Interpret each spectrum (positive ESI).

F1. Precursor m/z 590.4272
m/z 121.0650 195 C8H9O+; 131.0705 49 C6H11O3+; 133.0862 1000; 147.0806 122 C10H11O+; 149.0961 48 C10H13O+; 163.1123 42 C11H15O+; 165.0913 354 C10H13O2+; 177.1125 255; 209.1172 131 C12H17O3+; 221.1375 46; 247.2062 467 C17H27O+; 273.2228 60; 291.2325 746 C19H31O2+; 335.2589 41; 447.2589 56 C22H39O9+
ID: Tentatively CCCCCCCCCc1ccc(OCCOCCOCCOCCOCCOCCOCCOCCO)cc1 or a related isomer (C31H56O9, [M+NH4]+). Retention 6.7 min.
Ranked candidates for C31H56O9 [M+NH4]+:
  CCCCCCCCCc1ccc(OCCOCCOCCOCCOCCOCCOCCOCCO)cc1: 0.32
  CCCCCCC(C)(C)c1ccc(OCCOCCOCCOCCOCCOCCOCCOCCO)cc1: 0.06
  CCC(C)CCC(CC)c1ccc(OCCOCCOCCOCCOCCOCCOCCOCCO)cc1: 0.04
  CCCCC(CCCC)c1ccc(OCCOCCOCCOCCOCCOCCOCCOCCO)cc1: 0.04
  CCCCCC(C)(CC)c1ccc(OCCOCCOCCOCCOCCOCCOCCOCCO)cc1: 0.03
  other: 0.51

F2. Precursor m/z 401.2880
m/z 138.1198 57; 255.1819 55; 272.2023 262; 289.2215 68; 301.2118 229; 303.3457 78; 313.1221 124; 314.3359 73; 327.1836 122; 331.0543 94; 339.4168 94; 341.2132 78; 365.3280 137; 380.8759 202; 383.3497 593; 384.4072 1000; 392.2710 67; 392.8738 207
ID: Composition C20H42NaO6+; not identified further. This ion alone may not settle the call. Much of the strong signal is not assigned to this ion. Retention 6.4 min.

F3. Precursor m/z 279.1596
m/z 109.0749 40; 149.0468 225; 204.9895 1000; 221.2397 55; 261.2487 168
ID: Composition C16H23O4+; not identified further. This scan alone may not settle the call. Much of the strong signal is not assigned to this ion. Retention 6.2 min.

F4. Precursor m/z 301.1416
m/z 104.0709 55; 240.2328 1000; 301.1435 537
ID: Ion formula probably C16H22NaO4+. Retention 6.2 min.

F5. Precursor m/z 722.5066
m/z 117.0912 63 C6H13O2+; 121.0652 165 C8H9O+; 131.0710 109 C6H11O3+; 133.0863 1000 C6H13O3+; 147.0812 129 C10H11O+; 149.0971 71 C10H13O+; 163.1127 66 C11H15O+; 165.0918 126 C10H13O2+; 175.0977 61 C8H15O4+; 177.1128 229 C8H17O4+; 191.1079 64; 209.1175 56 C12H17O3+; 225.0885 40; 247.2066 489 C17H27O+; 273.2224 86 C19H29O+; 289.2511 40; 291.2328 616 C19H31O2+; 497.2721 41
ID: Tentatively CCCCCCCCCc1ccc(OCCOCCOCCOCCOCCOCCOCCOCCOCCOCCOCCO)cc1 or a related isomer (C37H68O12, [M+NH4]+). Class: Phenol ethers. Retention 6.4 min.
Ranked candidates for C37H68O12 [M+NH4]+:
  CCCCCCCCCc1ccc(OCCOCCOCCOCCOCCOCCOCCOCCOCCOCCOCCO)cc1: 0.39
  CCCCCCC(C)(C)c1ccc(OCCOCCOCCOCCOCCOCCOCCOCCOCCOCCOCCO)cc1: 0.05
  CCC(C)CCC(CC)c1ccc(OCCOCCOCCOCCOCCOCCOCCOCCOCCOCCOCCO)cc1: 0.05
  CCCCCC(C)(CC)c1ccc(OCCOCCOCCOCCOCCOCCOCCOCCOCCOCCOCCO)cc1: 0.04
  other: 0.47

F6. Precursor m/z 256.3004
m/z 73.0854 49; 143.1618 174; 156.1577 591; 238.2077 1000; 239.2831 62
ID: Ion formula probably C17H38N+. Much of the strong signal is not assigned to this ion. Retention 6.9 min.

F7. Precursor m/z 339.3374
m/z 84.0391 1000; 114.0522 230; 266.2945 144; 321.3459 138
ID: Ion formula probably C21H43N2O+. This scan alone may not settle the call. Much of the strong signal is not assigned to this ion. Retention 6.7 min.

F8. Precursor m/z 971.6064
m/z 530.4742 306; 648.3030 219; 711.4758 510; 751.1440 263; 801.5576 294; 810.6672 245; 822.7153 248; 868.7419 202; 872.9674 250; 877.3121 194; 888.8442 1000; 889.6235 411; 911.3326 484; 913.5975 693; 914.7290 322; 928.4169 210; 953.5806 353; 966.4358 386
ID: Ion formula probably C50H87N2O16+. This ion alone may not settle the call. Much of the strong signal is not assigned to this ion. Retention 6.9 min.

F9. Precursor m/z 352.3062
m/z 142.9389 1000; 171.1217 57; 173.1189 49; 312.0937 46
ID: Ion formula probably C18H42NO5+. This ion alone may not settle the call. Much of the strong signal is not assigned to this ion. Retention 6.5 min.

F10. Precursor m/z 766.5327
m/z 121.0649 161 C8H9O+; 131.0709 108 C6H11O3+; 133.0861 1000 C6H13O3+; 147.0808 143 C10H11O+; 149.0973 57; 165.0910 144 C10H13O2+; 175.0981 66; 177.1122 260 C8H17O4+; 191.1080 54; 209.1185 121; 247.2060 578 C17H27O+; 273.2231 82; 289.2546 55; 291.2318 688 C19H31O2+; 335.2593 50 C21H35O3+
ID: Tentatively CCCCCCCCCc1ccc(OCCOCCOCCOCCOCCOCCOCCOCCOCCOCCOCCOCCO)cc1 or a related isomer (C39H72O13, [M+NH4]+). Retention 6.4 min.
Ranked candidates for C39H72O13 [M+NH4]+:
  CCCCCCCCCc1ccc(OCCOCCOCCOCCOCCOCCOCCOCCOCCOCCOCCOCCO)cc1: 0.36
  CCC(C)CCC(CC)c1ccc(OCCOCCOCCOCCOCCOCCOCCOCCOCCOCCOCCOCCO)cc1: 0.04
  CCCCCCC(C)(C)c1ccc(OCCOCCOCCOCCOCCOCCOCCOCCOCCOCCOCCOCCO)cc1: 0.03
  other: 0.57

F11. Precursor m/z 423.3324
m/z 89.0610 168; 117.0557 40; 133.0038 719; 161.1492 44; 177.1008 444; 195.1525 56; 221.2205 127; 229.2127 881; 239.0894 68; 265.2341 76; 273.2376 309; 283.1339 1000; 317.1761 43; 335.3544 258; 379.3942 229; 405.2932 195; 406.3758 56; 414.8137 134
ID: Ion formula probably C22H47O7+. This scan alone may not settle the call. Much of the strong signal is not assigned to this ion. Retention 6.3 min.

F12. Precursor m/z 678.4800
m/z 121.0652 184 C8H9O+; 133.0861 1000 C6H13O3+; 147.0810 120 C10H11O+; 149.0971 52 C10H13O+; 165.0911 196 C10H13O2+; 177.1125 236 C8H17O4+; 191.1077 67 C12H15O2+; 209.1179 93 C12H17O3+; 247.2061 477 C17H27O+; 273.2215 110 C19H29O+; 291.2327 755 C19H31O2+; 324.0698 47; 336.6880 49; 678.4854 91 C35H68NO11+ (precursor)
ID: Tentatively CCCCCCCCCc1ccc(OCCOCCOCCOCCOCCOCCOCCOCCOCCOCCO)cc1 or a related isomer (C35H64O11, [M+NH4]+). Retention 6.8 min.
Ranked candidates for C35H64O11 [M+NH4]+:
  CCCCCCCCCc1ccc(OCCOCCOCCOCCOCCOCCOCCOCCOCCOCCO)cc1: 0.34
  CC(C)CC(C)CC(C)c1ccc(OCCOCCOCCOCCOCCOCCOCCOCCOCCOCCO)cc1: 0.06
  CCC(C)CCC(CC)c1ccc(OCCOCCOCCOCCOCCOCCOCCOCCOCCOCCO)cc1: 0.06
  CCCCCCC(C)(C)c1ccc(OCCOCCOCCOCCOCCOCCOCCOCCOCCOCCO)cc1: 0.04
  CC(C)CCCCCCc1ccc(OCCOCCOCCOCCOCCOCCOCCOCCOCCOCCO)cc1: 0.03
  other: 0.47

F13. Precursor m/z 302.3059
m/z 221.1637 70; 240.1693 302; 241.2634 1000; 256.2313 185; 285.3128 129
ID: Composition C18H40NO2+; not identified further. Much of the strong signal is not assigned to this ion. Retention 6.8 min.

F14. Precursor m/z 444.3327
m/z 121.0650 285 C8H9O+; 133.0862 550; 147.0804 44 C10H11O+; 165.0913 443 C10H13O2+; 177.1122 79; 209.1173 270 C12H17O3+; 227.1274 77 C12H19O4+; 233.1903 157 C16H25O+ (piece *CCOc1ccc(C(C)(C)CC(C)(C)C)cc1); 271.1537 59 C14H23O5+; 277.2163 283; 315.1806 1000 C16H27O6+ (piece *c1ccc(OCCOCCOCCOCCOCCO)cc1); 427.3046 102 C24H43O6+ (NH3 lost)
ID: [M+NH4]+ of C24H42O6, probably CC(C)(C)CC(C)(C)c1ccc(OCCOCCOCCOCCOCCO)cc1. Retention 6.3 min.
Ranked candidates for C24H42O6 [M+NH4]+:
  CC(C)(C)CC(C)(C)c1ccc(OCCOCCOCCOCCOCCO)cc1: 0.71
  CCCCCC(C)(C)c1ccc(OCCOCCOCCOCCOCCO)cc1: 0.04
  other: 0.25

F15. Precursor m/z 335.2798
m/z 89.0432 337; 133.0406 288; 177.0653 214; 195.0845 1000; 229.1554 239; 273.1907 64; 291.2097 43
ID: Composition C18H39O5+; not identified further. This scan alone may not settle the call. Much of the strong signal is not assigned to this ion. Retention 6.4 min.

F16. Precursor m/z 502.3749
m/z 121.0650 372 C8H9O+; 133.0862 1000; 147.0810 75 C10H11O+; 165.0913 510 C10H13O2+; 177.1127 264; 191.1087 58; 209.1174 256 C12H17O3+; 247.2059 392 C17H27O+; 271.1561 82; 291.2324 578; 315.1819 88; 335.2596 61; 359.2072 401 C18H31O7+; 409.3006 50; 485.3501 64
ID: Tentatively CCCCCCCCCc1ccc(OCCOCCOCCOCCOCCOCCO)cc1 or a related isomer (C27H48O7, [M+NH4]+). Retention 6.4 min.
Ranked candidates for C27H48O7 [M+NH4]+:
  CCCCCCCCCc1ccc(OCCOCCOCCOCCOCCOCCO)cc1: 0.37
  CCCCCCC(C)(C)c1ccc(OCCOCCOCCOCCOCCOCCO)cc1: 0.29
  CCC(C)CCC(CC)c1ccc(OCCOCCOCCOCCOCCOCCO)cc1: 0.04
  other: 0.30

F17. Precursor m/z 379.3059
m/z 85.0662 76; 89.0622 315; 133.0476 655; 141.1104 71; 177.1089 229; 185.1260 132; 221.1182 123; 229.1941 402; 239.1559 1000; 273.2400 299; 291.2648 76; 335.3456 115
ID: Composition C20H43O6+; not identified further. This scan alone may not settle the call. Much of the strong signal is not assigned to this ion. Retention 6.3 min.

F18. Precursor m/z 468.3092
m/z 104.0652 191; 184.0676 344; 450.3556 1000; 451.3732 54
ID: Composition C22H47NO7P+; not identified further. This scan alone may not settle the call. Much of the strong signal is not assigned to this ion. Retention 6.4 min.

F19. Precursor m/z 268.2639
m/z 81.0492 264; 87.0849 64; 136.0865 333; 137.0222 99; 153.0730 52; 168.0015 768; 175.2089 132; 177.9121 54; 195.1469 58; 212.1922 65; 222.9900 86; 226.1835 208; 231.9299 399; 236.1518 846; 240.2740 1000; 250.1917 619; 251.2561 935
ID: Ion formula probably C17H34NO+. This scan alone may not settle the call. Much of the strong signal is not assigned to this ion. Retention 6.5 min.

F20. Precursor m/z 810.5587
m/z 117.0910 46 C6H13O2+; 121.0650 222 C8H9O+; 131.0705 84 C6H11O3+; 133.0862 1000 C6H13O3+; 147.0809 218 C10H11O+; 149.0961 74 C10H13O+; 152.0360 46; 165.0916 182 C10H13O2+; 177.1127 220 C8H17O4+; 247.2057 696 C17H27O+; 249.7562 44; 273.2220 90 C19H29O+; 289.0794 44; 291.2321 698 C19H31O2+; 368.3740 44; 537.7214 60; 571.9750 46; 601.6094 44
ID: Tentatively CCCCCCCCCc1ccc(OCCOCCOCCOCCOCCOCCOCCOCCOCCOCCOCCOCCOCCO)cc1 or a related isomer (C41H76O14, [M+NH4]+). Retention 6.4 min.
Ranked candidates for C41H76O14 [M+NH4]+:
  CCCCCCCCCc1ccc(OCCOCCOCCOCCOCCOCCOCCOCCOCCOCCOCCOCCOCCO)cc1: 0.38
  CCC(C)CCC(CC)c1ccc(OCCOCCOCCOCCOCCOCCOCCOCCOCCOCCOCCOCCOCCO)cc1: 0.06
  CCCCCCC(C)(C)c1ccc(OCCOCCOCCOCCOCCOCCOCCOCCOCCOCCOCCOCCOCCO)cc1: 0.05
  CCCCCC(C)(CC)c1ccc(OCCOCCOCCOCCOCCOCCOCCOCCOCCOCCOCCOCCOCCO)cc1: 0.04
  other: 0.47

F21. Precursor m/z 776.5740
m/z 97.1017 71 C7H13+; 106.9107 44; 117.0907 174 C6H13O2+; 131.0705 93 C6H11O3+; 133.0862 1000 C6H13O3+; 143.9382 45; 169.1952 64 C12H25+; 177.1126 351 C8H17O4+; 248.2088 49; 411.2077 43; 617.0755 44; 625.2567 45; 639.1143 41; 642.2642 52; 673.3665 46
ID: Tentatively CCCCCCCCCCCCOCCOCCOCCOCCOCCOCCOCCOCCOCCOCCOCCOCCOCCO or a related isomer (C38H78O14, [M+NH4]+). Retention 7.0 min.
Ranked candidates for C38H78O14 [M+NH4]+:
  CCCCCCCCCCCCOCCOCCOCCOCCOCCOCCOCCOCCOCCOCCOCCOCCOCCO: 0.54
  other: 0.46

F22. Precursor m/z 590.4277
m/z 121.0653 218 C8H9O+; 131.0704 47 C6H11O3+; 133.0862 1000; 147.0815 92 C10H11O+; 165.0909 351 C10H13O2+; 177.1127 255; 193.1235 47 C12H17O2+; 209.1172 187 C12H17O3+; 247.2061 401 C17H27O+; 273.2227 86; 282.3403 51; 291.2320 741 C19H31O2+; 335.2604 48; 351.7501 43; 425.1700 45; 464.7887 45; 520.4944 43; 577.9850 44
ID: Tentatively CCCCCCCCCc1ccc(OCCOCCOCCOCCOCCOCCOCCOCCO)cc1 or a related isomer (C31H56O9, [M+NH4]+). Retention 6.2 min.
Ranked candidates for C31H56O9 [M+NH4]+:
  CCCCCCCCCc1ccc(OCCOCCOCCOCCOCCOCCOCCOCCO)cc1: 0.29
  CCC(C)CCC(CC)c1ccc(OCCOCCOCCOCCOCCOCCOCCOCCO)cc1: 0.04
  CCCCCCC(C)(C)c1ccc(OCCOCCOCCOCCOCCOCCOCCOCCO)cc1: 0.04
  CCCCC(CCCC)c1ccc(OCCOCCOCCOCCOCCOCCOCCOCCO)cc1: 0.03
  other: 0.60

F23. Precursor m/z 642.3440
m/z 135.1214 105; 173.0956 95 C12H13O+; 189.0497 57; 191.1905 161; 209.0754 62; 321.1800 53; 325.2171 279 C22H29O2+; 327.1840 234 C20H25NO3+•; 419.2330 305; 457.3083 165; 475.2653 1000 C34H35O2+; 493.3530 91; 501.2901 53; 560.3327 59; 576.3818 99; 589.3029 102 C35H43NO7+•; 607.4488 111; 625.4854 203
ID: Composition C39H48NO7+; not identified further. This scan alone may not settle the call. Retention 6.2 min.

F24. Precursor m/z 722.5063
m/z 121.0652 101 C8H9O+; 131.0711 93 C6H11O3+; 133.0862 1000 C6H13O3+; 147.0805 78 C10H11O+; 165.0918 156 C10H13O2+; 177.1129 238 C8H17O4+; 209.1197 73; 247.1555 48; 247.2058 580 C17H27O+; 291.2327 572 C19H31O2+; 409.7174 54; 415.0518 48; 486.9808 48; 506.0537 52; 559.4575 72 C32H63O7+; 646.1548 51; 664.5201 62; 680.4446 76
ID: Tentatively CCCCCCCCCc1ccc(OCCOCCOCCOCCOCCOCCOCCOCCOCCOCCOCCO)cc1 or a related isomer (C37H68O12, [M+NH4]+). Retention 6.9 min.
Ranked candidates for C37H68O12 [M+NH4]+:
  CCCCCCCCCc1ccc(OCCOCCOCCOCCOCCOCCOCCOCCOCCOCCOCCO)cc1: 0.39
  CCCCCCC(C)(C)c1ccc(OCCOCCOCCOCCOCCOCCOCCOCCOCCOCCOCCO)cc1: 0.05
  CCC(C)CCC(CC)c1ccc(OCCOCCOCCOCCOCCOCCOCCOCCOCCOCCOCCO)cc1: 0.05
  CCCCCC(C)(CC)c1ccc(OCCOCCOCCOCCOCCOCCOCCOCCOCCOCCOCCO)cc1: 0.04
  other: 0.47

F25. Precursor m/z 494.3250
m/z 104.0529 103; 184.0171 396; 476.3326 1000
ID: Ion formula probably C24H49NO7P+. This scan alone may not settle the call. Much of the strong signal is not assigned to this ion. Retention 6.8 min.

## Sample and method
Source: Homo sapiens
Acquired on: LTQ Orbitrap Velos
Treatment: viral protein N plasmid
Strain: HEK293T
Material: cells
Time: 48 h
Project: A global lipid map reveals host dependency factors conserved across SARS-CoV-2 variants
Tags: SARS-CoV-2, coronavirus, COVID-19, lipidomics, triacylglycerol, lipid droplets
